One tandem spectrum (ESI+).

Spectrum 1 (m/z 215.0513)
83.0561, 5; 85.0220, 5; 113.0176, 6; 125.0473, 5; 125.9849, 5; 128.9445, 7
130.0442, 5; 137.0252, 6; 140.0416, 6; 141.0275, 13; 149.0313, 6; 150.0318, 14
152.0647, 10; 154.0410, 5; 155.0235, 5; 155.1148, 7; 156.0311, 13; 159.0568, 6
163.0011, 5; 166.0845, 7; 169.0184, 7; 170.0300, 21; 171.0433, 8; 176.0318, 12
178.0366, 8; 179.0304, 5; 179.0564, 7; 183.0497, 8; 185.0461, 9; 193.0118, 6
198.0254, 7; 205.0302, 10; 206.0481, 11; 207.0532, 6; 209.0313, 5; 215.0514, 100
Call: Mass differences fit NH3 to 198.0254, 2 H2O to 179.0304, CH3NO to 170.0300. Low-mass fragments fit 141.0275 C5H5N2O3+. Observed at 0.3 min.

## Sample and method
Organism: Homo sapiens
Acquired on: maXis
Sample: material: skin; clinical group: healthy
Title: DrugMetabolism
